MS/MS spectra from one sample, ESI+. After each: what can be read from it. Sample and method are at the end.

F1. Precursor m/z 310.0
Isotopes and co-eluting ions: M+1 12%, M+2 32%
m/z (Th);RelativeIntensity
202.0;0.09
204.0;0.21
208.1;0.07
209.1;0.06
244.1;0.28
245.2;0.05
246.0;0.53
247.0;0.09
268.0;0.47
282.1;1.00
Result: Reads as inorganic or metal-containing ion. A better scan would help confirm this. Confidence 0.78. Retention 4.8 min. CE 35.

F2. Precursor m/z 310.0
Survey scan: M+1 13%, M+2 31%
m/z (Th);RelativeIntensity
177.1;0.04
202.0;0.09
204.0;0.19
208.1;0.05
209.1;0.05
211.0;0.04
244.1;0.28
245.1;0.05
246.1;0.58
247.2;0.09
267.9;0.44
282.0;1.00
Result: Reads as inorganic or metal-containing ion. A better scan would help confirm this. Confidence 0.78. Retention 4.3 min. CE 35.

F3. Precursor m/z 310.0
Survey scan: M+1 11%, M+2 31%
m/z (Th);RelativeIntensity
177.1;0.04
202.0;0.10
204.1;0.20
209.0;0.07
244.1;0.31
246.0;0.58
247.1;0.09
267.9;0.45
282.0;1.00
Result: Reads as inorganic or metal-containing ion. A better scan would help confirm this. Confidence 0.78. Retention 4.7 min. CE 35.

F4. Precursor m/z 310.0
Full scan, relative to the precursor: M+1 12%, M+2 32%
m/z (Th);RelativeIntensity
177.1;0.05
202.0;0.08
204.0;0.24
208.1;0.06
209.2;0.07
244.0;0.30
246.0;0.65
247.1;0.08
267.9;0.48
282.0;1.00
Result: Reads as inorganic or metal-containing ion. A better scan would help confirm this. Confidence 0.78. Retention 4.5 min. CE 35.

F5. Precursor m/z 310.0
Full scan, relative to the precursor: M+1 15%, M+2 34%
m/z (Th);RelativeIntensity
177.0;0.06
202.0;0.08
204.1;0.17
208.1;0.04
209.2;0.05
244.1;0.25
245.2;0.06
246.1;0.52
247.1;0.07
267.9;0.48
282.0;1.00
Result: Reads as inorganic or metal-containing ion. A better scan would help confirm this. Confidence 0.78. Retention 4.1 min. CE 35.

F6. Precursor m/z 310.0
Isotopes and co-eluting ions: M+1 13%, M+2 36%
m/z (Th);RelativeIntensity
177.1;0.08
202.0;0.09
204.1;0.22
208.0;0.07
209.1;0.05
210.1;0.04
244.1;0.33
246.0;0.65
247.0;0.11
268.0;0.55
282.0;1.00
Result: Reads as inorganic or metal-containing ion. A better scan would help confirm this. Confidence 0.78. Retention 4.2 min. CE 35.

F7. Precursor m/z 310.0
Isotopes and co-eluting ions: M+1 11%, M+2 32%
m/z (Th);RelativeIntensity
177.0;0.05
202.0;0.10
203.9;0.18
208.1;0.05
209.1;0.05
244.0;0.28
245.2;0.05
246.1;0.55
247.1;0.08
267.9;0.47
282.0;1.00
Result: Reads as inorganic or metal-containing ion. A better scan would help confirm this. Confidence 0.78. Retention 4.5 min. CE 35.

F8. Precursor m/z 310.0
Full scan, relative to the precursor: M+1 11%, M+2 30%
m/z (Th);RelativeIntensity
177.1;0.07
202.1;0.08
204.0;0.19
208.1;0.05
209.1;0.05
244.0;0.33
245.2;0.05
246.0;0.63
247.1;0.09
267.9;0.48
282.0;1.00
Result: Reads as inorganic or metal-containing ion. A better scan would help confirm this. Confidence 0.78. Retention 4.6 min. CE 35.

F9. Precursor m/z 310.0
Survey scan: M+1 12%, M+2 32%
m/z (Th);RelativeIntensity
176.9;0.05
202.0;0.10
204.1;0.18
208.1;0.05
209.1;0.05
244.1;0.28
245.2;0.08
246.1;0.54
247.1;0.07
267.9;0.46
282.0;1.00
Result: Reads as inorganic or metal-containing ion. A better scan would help confirm this. Confidence 0.78. Retention 4.3 min. CE 35.

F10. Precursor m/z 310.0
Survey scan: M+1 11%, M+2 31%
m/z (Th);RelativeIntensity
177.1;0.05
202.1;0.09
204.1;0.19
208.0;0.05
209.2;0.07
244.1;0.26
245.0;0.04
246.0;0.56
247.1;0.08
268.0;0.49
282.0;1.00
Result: Reads as inorganic or metal-containing ion. A better scan would help confirm this. Confidence 0.78. Retention 4.4 min. CE 35.

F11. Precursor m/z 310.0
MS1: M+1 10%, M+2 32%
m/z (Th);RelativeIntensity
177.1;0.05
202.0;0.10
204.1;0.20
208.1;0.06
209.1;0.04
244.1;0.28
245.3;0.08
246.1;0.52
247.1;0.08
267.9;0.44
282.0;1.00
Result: Reads as inorganic or metal-containing ion. A better scan would help confirm this. Confidence 0.78. Retention 4.9 min. CE 35.

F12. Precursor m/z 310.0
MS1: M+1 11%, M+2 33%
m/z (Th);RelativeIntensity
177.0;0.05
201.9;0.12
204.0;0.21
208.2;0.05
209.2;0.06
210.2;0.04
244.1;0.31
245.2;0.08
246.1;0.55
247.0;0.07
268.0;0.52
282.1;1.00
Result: Reads as inorganic or metal-containing ion. A better scan would help confirm this. Confidence 0.78. Retention 4.2 min. CE 35.

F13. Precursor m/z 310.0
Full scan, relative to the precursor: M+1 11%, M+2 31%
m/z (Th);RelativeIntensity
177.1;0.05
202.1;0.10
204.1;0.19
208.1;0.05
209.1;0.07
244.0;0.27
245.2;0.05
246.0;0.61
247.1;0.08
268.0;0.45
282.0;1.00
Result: Reads as inorganic or metal-containing ion. A better scan would help confirm this. Confidence 0.78. Retention 4.6 min. CE 35.

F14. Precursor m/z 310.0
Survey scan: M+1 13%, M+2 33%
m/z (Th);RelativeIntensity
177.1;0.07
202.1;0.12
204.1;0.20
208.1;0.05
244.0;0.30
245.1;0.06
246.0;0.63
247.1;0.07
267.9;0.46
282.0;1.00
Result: Reads as inorganic or metal-containing ion. A better scan would help confirm this. Confidence 0.78. Retention 4.8 min. CE 35.

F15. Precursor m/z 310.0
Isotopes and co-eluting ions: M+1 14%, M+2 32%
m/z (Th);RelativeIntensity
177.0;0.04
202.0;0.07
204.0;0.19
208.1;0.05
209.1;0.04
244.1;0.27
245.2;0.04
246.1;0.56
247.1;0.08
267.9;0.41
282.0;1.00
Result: Reads as inorganic or metal-containing ion. A better scan would help confirm this. Confidence 0.78. Retention 4.8 min. CE 35.

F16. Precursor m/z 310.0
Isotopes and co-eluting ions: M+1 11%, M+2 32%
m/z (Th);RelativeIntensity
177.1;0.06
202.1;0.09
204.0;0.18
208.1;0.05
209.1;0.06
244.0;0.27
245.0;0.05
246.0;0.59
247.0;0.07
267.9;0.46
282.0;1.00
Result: Reads as inorganic or metal-containing ion. A better scan would help confirm this. Confidence 0.78. Retention 4.4 min. CE 35.

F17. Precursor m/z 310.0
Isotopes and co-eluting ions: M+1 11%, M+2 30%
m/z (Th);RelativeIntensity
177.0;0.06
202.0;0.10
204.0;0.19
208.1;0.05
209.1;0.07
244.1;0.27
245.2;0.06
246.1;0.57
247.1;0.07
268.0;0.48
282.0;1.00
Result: Reads as inorganic or metal-containing ion. A better scan would help confirm this. Confidence 0.78. Retention 4.4 min. CE 35.

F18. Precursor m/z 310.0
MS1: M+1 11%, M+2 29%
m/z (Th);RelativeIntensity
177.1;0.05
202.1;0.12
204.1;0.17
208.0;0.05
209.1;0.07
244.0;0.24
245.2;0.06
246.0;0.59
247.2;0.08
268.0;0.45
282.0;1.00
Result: Reads as inorganic or metal-containing ion. A better scan would help confirm this. Confidence 0.78. Retention 4.3 min. CE 35.

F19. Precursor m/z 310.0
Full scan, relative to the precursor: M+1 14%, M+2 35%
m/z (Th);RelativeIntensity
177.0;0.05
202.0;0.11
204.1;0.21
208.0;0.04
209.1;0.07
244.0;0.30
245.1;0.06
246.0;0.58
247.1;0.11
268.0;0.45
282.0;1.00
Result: Reads as inorganic or metal-containing ion. A better scan would help confirm this. Confidence 0.78. Retention 4.7 min. CE 35.

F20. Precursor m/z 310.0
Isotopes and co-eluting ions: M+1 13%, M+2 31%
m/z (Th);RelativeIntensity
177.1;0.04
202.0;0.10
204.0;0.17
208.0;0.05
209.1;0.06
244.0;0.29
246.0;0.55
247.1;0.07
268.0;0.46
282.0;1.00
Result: Reads as inorganic or metal-containing ion. A better scan would help confirm this. Confidence 0.78. Retention 4.6 min. CE 35.

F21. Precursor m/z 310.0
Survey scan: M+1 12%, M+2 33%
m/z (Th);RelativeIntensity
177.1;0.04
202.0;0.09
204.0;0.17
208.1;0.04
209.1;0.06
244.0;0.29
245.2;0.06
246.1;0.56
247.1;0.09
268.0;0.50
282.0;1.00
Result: Reads as inorganic or metal-containing ion. A better scan would help confirm this. Confidence 0.78. Retention 4.5 min. CE 35.

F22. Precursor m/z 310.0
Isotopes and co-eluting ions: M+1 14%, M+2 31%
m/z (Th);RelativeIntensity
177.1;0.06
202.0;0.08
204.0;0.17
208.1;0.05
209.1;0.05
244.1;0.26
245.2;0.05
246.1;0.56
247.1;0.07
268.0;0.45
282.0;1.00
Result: Reads as inorganic or metal-containing ion. A better scan would help confirm this. Confidence 0.78. Retention 4.9 min. CE 35.

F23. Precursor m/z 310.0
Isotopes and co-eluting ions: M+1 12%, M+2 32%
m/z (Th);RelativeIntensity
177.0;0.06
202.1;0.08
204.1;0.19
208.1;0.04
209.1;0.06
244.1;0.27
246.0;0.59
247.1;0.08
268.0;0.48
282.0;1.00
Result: Reads as inorganic or metal-containing ion. A better scan would help confirm this. Confidence 0.78. Retention 4.9 min. CE 35.

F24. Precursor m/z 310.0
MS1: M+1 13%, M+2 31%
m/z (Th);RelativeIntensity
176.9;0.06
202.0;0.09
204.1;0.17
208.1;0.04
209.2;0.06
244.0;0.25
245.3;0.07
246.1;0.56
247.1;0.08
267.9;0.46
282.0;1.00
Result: Reads as inorganic or metal-containing ion. A better scan would help confirm this. Confidence 0.78. Retention 4.7 min. CE 35.

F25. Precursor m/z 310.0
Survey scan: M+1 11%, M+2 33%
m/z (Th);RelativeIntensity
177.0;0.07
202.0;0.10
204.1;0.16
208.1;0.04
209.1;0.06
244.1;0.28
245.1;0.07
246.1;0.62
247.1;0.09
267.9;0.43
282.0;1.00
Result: Reads as inorganic or metal-containing ion. A better scan would help confirm this. Confidence 0.78. Retention 4.2 min. CE 35.

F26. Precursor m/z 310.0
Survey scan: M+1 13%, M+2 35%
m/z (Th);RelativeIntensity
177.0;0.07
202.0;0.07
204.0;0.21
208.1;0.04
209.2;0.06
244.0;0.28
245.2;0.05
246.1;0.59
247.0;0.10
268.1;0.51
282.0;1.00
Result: Reads as inorganic or metal-containing ion. A better scan would help confirm this. Confidence 0.78. Retention 4.2 min. CE 35.

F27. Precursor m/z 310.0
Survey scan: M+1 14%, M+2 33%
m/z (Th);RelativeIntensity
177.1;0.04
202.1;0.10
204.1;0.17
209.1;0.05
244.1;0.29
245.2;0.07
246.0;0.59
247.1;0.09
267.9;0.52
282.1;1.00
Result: Reads as inorganic or metal-containing ion. A better scan would help confirm this. Confidence 0.78. Retention 4.1 min. CE 35.

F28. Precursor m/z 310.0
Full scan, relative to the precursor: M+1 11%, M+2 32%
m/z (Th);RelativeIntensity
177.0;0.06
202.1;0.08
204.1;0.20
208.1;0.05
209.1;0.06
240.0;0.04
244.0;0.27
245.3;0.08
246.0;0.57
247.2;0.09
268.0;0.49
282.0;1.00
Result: Reads as inorganic or metal-containing ion. A better scan would help confirm this. Confidence 0.78. Retention 4.4 min. CE 35.

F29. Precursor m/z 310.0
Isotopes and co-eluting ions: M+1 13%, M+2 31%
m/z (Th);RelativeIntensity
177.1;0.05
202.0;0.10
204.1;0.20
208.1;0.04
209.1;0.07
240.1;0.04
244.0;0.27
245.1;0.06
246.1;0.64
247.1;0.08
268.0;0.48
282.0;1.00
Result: Reads as inorganic or metal-containing ion. A better scan would help confirm this. Confidence 0.78. Retention 4.6 min. CE 35.

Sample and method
Organisms in the study include: Solanum lycopersicum, Solanum peruvianum, Solanum pennellii, Solanum galapagense
Acquired on: LTQ-FT (Thermo Fisher Scientific)
Sample metadata: cultivar: LA1589; organism: Solanum pimpinellifolium; tissue: fruit
Dataset: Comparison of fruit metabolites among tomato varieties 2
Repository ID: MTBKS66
